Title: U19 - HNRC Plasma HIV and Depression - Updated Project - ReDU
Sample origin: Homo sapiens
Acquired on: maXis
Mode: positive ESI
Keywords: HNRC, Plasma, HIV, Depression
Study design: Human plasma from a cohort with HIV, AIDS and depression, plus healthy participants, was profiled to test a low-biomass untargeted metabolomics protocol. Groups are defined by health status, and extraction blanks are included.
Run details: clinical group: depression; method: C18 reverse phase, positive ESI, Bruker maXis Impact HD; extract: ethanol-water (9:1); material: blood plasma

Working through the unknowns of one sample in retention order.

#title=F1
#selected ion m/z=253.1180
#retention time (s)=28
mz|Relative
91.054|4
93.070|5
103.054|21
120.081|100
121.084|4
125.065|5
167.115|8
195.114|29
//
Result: [M+H]+ of C12H16N2O4; probably H-Phe-Ser-OH, NC(Cc1ccccc1)C(=O)NC(CO)C(=O)O or a near isomer. Likely class: Carboxylic acids and derivatives.
Candidates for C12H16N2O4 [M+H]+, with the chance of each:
  H-Phe-Ser-OH, NC(Cc1ccccc1)C(=O)NC(CO)C(=O)O, p=0.72
  other, p=0.28
Peak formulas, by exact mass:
  m/z 93.070 C7H9+
  m/z 103.054 C8H7+
  m/z 120.081 C8H10N+

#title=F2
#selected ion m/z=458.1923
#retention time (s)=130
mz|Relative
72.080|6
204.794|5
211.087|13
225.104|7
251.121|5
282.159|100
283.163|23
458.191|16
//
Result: C23H28N3O7+; most likely C23H27N3O7 as [M+H]+. No structure assigned.
Candidates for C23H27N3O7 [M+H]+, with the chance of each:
  CN1CCN2c3ncc(OC4OC(C(=O)O)C(O)C(O)C4O)cc3Cc3ccccc3C2C1, p=0.46
  other, p=0.54
Peak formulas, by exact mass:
  m/z 72.080 C4H10N+
  m/z 211.087 C13H11N2O+
  m/z 282.159 C17H20N3O+
  m/z 458.191 C23H28N3O7+ precursor

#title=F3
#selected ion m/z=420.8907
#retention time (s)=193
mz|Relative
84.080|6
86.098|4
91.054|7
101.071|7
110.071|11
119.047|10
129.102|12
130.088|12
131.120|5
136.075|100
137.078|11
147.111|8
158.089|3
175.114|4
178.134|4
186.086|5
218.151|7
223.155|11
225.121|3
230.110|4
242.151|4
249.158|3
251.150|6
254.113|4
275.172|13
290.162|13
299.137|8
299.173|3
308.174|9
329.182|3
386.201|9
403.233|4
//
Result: By mass alone: 136.075 C8H10NO+, 129.102 C6H13N2O+, 110.071 C5H8N3+, 101.071 C4H9N2O+, 91.054 C7H7+. Possible markers: 136.075 (tyrosine immonium). No formula scored well. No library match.

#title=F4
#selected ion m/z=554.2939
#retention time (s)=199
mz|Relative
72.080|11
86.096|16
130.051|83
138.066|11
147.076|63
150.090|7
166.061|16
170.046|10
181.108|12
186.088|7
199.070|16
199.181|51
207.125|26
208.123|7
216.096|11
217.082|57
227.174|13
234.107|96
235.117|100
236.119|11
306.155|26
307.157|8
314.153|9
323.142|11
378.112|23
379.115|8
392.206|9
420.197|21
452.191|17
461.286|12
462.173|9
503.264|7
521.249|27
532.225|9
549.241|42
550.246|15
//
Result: By mass alone: 147.076 C5H11N2O3+, 138.066 C6H8N3O+, 86.096 C5H12N+, 72.080 C4H10N+. Possible markers: 86.096 (leucine or isoleucine immonium). No formula scored well. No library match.

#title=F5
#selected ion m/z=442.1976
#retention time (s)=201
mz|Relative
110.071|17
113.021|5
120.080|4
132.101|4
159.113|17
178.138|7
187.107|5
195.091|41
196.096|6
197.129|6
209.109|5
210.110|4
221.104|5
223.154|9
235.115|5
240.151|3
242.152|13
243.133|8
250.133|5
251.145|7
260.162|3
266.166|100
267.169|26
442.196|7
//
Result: Precursor loses C6H8O6 to 266.166. By mass alone: 159.113 C7H15N2O2+, 110.071 C5H8N3+. Possible markers: 110.071 (histidine immonium). No formula scored well. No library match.

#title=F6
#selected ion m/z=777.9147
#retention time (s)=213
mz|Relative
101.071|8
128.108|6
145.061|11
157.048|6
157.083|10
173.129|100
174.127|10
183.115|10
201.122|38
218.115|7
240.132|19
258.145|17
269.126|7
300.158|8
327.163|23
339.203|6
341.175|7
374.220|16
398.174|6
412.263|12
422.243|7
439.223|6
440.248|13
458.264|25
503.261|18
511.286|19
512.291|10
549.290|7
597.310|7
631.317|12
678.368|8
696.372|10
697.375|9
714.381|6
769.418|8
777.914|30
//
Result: By mass alone: 174.127 C12H16N+, 145.061 C5H9N2O3+, 101.071 C4H9N2O+. No formula scored well. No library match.

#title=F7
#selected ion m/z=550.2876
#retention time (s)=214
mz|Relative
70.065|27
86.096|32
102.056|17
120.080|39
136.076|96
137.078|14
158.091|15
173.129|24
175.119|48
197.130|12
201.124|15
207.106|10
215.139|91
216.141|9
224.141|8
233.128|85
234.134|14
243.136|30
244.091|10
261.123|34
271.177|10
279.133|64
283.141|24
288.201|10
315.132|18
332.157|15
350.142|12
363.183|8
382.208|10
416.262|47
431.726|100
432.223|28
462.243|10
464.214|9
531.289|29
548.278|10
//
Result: By mass alone: 136.076 C8H10NO+, 120.080 C8H10N+, 86.096 C5H12N+, 70.065 C4H8N+. Possible markers: 136.076 (tyrosine immonium), 120.080 (phenylalanine immonium), 86.096 (leucine or isoleucine immonium). No formula scored well. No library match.

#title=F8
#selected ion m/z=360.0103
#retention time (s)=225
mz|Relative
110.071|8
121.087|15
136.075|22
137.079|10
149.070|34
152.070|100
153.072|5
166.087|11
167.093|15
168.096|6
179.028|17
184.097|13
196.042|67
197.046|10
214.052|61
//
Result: Reads as metal adduct ion.
